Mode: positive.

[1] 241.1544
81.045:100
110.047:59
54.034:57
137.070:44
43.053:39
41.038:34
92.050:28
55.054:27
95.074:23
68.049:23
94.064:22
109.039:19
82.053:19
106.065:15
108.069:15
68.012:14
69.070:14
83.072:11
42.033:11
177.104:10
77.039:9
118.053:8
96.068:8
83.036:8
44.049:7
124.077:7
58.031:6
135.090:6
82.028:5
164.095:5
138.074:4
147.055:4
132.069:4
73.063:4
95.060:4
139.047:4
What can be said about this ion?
Ion C12H21N2O3+, likely [M+H]+ of C12H20N2O3; structure open. Likely class: Diazines. Elutes at 806 s.
Peak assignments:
137.070 = C7H9N2O+
135.090 = C8H11N2+
110.047 = C5H6N2O+•
109.039 = C5H5N2O+
106.065 = C7H8N+
94.064 = C6H8N+
92.050 = C6H6N+
82.028 = C4H4NO+
81.045 = C4H5N2+
77.039 = C6H5+
69.070 = C5H9+
68.049 = C4H6N+
68.012 = C3H2NO+
55.054 = C4H7+
54.034 = C3H4N+
44.049 = C2H6N+
43.053 = C3H7+
42.033 = C2H4N+
41.038 = C3H5+
Structure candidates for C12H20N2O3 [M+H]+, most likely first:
23% CCC(C)(O)c1cnc(CC(C)C)c(=O)n1O
19% Neohydroxyaspergillic Acid, CC(C)Cc1ncc(C(O)C(C)C)n(O)c1=O
58% none of these

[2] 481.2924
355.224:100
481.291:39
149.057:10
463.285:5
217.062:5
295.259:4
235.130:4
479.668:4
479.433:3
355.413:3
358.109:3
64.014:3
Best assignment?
Ion C28H42NaO5+, likely [M+Na]+ of C28H42O5; structure open. Another ion of the same compound would help confirm this. Elutes at 788 s.
Peak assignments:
481.291 = precursor
295.259 = C17H36NaO2+
149.057 = C7H10NaO2+

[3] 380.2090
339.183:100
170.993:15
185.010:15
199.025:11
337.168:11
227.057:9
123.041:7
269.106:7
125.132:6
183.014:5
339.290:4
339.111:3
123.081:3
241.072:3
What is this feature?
Likely iron adduct ion: FeC16H38NO5+. Elutes at 807 s.

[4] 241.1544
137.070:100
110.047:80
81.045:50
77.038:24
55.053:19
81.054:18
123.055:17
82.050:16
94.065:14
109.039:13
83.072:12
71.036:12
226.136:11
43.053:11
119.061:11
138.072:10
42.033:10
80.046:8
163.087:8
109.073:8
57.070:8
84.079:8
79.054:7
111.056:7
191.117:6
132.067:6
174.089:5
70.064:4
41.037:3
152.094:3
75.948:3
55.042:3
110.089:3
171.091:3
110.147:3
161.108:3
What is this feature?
Ion C12H21N2O3+, likely [M+H]+ of C12H20N2O3; structure open. Likely class: Diazines. Elutes at 785 s.
Peak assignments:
191.117 = C11H15N2O+ loss of CH6O2
137.070 = C7H9N2O+
123.055 = C6H7N2O+
119.061 = C7H7N2+
111.056 = C5H7N2O+
110.047 = C5H6N2O+•
109.039 = C5H5N2O+
94.065 = C6H8N+
81.045 = C4H5N2+
79.054 = C6H7+
77.038 = C6H5+
70.064 = C4H8N+
57.070 = C4H9+
55.053 = C4H7+
43.053 = C3H7+
Structure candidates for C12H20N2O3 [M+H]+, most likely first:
23% CCC(C)(O)c1cnc(CC(C)C)c(=O)n1O
19% Neohydroxyaspergillic Acid, CC(C)Cc1ncc(C(O)C(C)C)n(O)c1=O
58% none of these

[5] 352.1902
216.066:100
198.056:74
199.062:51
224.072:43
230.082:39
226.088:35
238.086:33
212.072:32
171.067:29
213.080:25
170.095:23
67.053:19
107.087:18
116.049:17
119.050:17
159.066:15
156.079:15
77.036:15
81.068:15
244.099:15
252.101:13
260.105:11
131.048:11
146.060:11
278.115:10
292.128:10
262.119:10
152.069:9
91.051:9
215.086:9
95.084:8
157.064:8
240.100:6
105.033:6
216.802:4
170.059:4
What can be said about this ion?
Best ion formula, uncertain: C22H26NO3+. Elutes at 804 s.

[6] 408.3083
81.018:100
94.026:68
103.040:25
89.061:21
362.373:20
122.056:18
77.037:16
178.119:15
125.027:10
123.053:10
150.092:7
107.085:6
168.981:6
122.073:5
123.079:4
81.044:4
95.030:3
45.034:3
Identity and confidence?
Candidate ion formulas, none certain: C24H42NO4+ (score 0.19, explains 44%). Fragments with one fitting formula: 150.092 C9H12NO+, 107.085 C8H11+. Elutes at 792 s.

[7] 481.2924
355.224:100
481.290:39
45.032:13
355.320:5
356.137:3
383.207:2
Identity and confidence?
Best ion formula, uncertain: C28H42NaO5+. This scan alone may not settle the call. Elutes at 791 s.
Peak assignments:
481.290 = precursor
355.224 = C21H32NaO3+
45.032 = C2H5O+
Structure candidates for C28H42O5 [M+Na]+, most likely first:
26% Chaxine B, CC(C)C(C)C=CC(C)C1CCC2C(=CC(=O)OC3(C)CCC(O)CC3=O)C(=O)CCC21C
74% none of these

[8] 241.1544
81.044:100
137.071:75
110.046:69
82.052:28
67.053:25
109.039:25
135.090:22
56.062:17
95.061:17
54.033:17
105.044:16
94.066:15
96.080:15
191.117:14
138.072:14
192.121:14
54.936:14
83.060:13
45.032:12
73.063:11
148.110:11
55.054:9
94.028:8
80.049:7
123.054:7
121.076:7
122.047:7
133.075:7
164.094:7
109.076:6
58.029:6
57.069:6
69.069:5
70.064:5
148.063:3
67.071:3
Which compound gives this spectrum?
Ion C12H21N2O3+, likely [M+H]+ of C12H20N2O3; structure open. Likely class: Diazines. Elutes at 800 s.
Peak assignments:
191.117 = C11H15N2O+ loss of CH6O2
137.071 = C7H9N2O+
121.076 = C7H9N2+
109.076 = C6H9N2+
109.039 = C5H5N2O+
105.044 = C6H5N2+
96.080 = C6H10N+
94.028 = C5H4NO+
83.060 = C4H7N2+
81.044 = C4H5N2+
80.049 = C5H6N+
70.064 = C4H8N+
69.069 = C5H9+
67.053 = C5H7+
58.029 = C2H4NO+
57.069 = C4H9+
55.054 = C4H7+
54.033 = C3H4N+
45.032 = C2H5O+
Structure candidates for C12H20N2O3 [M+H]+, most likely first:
23% CCC(C)(O)c1cnc(CC(C)C)c(=O)n1O
19% Neohydroxyaspergillic Acid, CC(C)Cc1ncc(C(O)C(C)C)n(O)c1=O
58% none of these

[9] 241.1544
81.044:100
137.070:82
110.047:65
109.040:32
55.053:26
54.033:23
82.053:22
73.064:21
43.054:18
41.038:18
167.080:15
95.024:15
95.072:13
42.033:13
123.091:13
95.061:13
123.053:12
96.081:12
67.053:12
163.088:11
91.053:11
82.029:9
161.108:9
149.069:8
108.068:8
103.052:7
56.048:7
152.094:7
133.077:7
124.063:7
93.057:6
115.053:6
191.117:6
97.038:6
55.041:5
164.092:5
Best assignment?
Ion C12H21N2O3+, likely [M+H]+ of C12H20N2O3; structure open. Likely class: Diazines. Elutes at 797 s.
Peak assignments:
191.117 = C11H15N2O+ loss of CH6O2
137.070 = C7H9N2O+
123.091 = C7H11N2+
115.053 = C9H7+
110.047 = C5H6N2O+•
109.040 = C5H5N2O+
96.081 = C6H10N+
95.061 = C5H7N2+
95.024 = C4H3N2O+
82.029 = C4H4NO+
81.044 = C4H5N2+
73.064 = C4H9O+
56.048 = C3H6N+
55.053 = C4H7+
54.033 = C3H4N+
43.054 = C3H7+
42.033 = C2H4N+
41.038 = C3H5+
Structure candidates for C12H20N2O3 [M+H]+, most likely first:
23% CCC(C)(O)c1cnc(CC(C)C)c(=O)n1O
19% Neohydroxyaspergillic Acid, CC(C)Cc1ncc(C(O)C(C)C)n(O)c1=O
58% none of these

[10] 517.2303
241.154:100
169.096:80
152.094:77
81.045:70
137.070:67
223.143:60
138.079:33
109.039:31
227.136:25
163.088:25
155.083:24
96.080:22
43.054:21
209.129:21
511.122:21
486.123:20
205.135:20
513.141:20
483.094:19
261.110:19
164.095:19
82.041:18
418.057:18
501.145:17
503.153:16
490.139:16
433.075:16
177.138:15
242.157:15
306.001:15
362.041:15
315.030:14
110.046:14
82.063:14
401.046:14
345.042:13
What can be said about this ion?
Fragments with one fitting formula: 109.039 C5H5N2O+, 96.080 C6H10N+, 81.045 C4H5N2+, 43.054 C3H7+. Elutes at 784 s.

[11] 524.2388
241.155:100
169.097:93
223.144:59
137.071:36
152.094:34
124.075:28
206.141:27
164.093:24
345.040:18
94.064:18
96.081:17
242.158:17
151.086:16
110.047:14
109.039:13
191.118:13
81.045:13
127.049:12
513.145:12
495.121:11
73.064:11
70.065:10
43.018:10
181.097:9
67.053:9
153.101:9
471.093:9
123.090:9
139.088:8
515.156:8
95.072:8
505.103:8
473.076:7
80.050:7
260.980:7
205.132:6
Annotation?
Fragments with one fitting formula: 137.071 C7H9N2O+, 127.049 C5H7N2O2+, 109.039 C5H5N2O+, 96.081 C6H10N+, 81.045 C4H5N2+, 80.050 C5H6N+, 70.065 C4H8N+, 43.018 C2H3O+. Elutes at 788 s.

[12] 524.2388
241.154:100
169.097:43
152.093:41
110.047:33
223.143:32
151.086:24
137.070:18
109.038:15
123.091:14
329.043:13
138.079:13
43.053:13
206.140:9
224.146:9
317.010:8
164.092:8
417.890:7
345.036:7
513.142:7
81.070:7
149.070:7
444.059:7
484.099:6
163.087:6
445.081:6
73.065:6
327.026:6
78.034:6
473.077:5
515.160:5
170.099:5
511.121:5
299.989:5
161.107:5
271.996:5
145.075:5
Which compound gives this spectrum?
Fragments with one fitting formula: 161.107 C10H13N2+, 151.086 C8H11N2O+, 123.091 C7H11N2+, 81.070 C6H9+, 78.034 C5H4N+, 43.053 C3H7+. Elutes at 799 s.

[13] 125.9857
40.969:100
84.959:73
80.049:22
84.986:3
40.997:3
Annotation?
Reads as inorganic or metal-containing ion. Elutes at 772 s.

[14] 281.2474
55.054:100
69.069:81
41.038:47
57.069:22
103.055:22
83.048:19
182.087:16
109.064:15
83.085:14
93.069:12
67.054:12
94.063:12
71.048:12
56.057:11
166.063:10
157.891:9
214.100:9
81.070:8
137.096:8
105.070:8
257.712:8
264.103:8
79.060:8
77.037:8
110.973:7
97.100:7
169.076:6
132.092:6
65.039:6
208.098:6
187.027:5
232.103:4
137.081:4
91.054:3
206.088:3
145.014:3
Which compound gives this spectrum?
Ion C18H33O2+, likely [M+H]+ of C18H32O2; structure open. Elutes at 777 s.
Peak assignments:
137.096 = C9H13O+
109.064 = C7H9O+
105.070 = C8H9+
97.100 = C7H13+
93.069 = C7H9+
83.085 = C6H11+
83.048 = C5H7O+
81.070 = C6H9+
71.048 = C4H7O+
69.069 = C5H9+
67.054 = C5H7+
65.039 = C5H5+
57.069 = C4H9+
55.054 = C4H7+
41.038 = C3H5+

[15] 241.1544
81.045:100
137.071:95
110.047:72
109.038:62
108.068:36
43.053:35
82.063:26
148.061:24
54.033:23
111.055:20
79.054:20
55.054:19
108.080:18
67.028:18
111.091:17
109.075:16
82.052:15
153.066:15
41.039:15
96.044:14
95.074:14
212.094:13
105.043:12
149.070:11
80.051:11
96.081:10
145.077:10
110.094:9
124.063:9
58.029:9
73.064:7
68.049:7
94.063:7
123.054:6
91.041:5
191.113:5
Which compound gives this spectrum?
Ion C12H21N2O3+, likely [M+H]+ of C12H20N2O3; structure open. Likely class: Diazines. Elutes at 794 s.
Peak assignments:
153.066 = C7H9N2O2+ loss of C5H12O
137.071 = C7H9N2O+
111.091 = C6H11N2+
111.055 = C5H7N2O+
110.047 = C5H6N2O+•
109.075 = C6H9N2+
108.080 = C7H10N+
108.068 = C6H8N2+•
96.081 = C6H10N+
96.044 = C5H6NO+
81.045 = C4H5N2+
79.054 = C6H7+
73.064 = C4H9O+
68.049 = C4H6N+
67.028 = C3H3N2+
58.029 = C2H4NO+
55.054 = C4H7+
54.033 = C3H4N+
43.053 = C3H7+
41.039 = C3H5+
Structure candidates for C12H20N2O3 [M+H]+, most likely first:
23% CCC(C)(O)c1cnc(CC(C)C)c(=O)n1O
19% Neohydroxyaspergillic Acid, CC(C)Cc1ncc(C(O)C(C)C)n(O)c1=O
58% none of these

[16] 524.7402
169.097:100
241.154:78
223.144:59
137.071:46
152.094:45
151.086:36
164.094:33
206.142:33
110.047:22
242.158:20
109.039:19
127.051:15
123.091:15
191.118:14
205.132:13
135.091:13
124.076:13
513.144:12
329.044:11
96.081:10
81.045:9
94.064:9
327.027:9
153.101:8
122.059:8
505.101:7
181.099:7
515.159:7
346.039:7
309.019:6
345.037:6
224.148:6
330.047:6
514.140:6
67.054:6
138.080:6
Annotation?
Fragments with one fitting formula: 137.071 C7H9N2O+, 135.091 C8H11N2+, 124.076 C7H10NO+, 123.091 C7H11N2+, 109.039 C5H5N2O+, 96.081 C6H10N+, 94.064 C6H8N+, 81.045 C4H5N2+, 67.054 C5H7+. Elutes at 789 s.

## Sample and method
Species: Aspergillus section Flavi
MS platform: Agilent Quadrupole Time-of-Flight LC/MS
Time: 7 days
Medium: Czapek yeast agar (CYA)
Extract: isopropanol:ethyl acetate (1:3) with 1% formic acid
Material: agar culture plugs
Dataset: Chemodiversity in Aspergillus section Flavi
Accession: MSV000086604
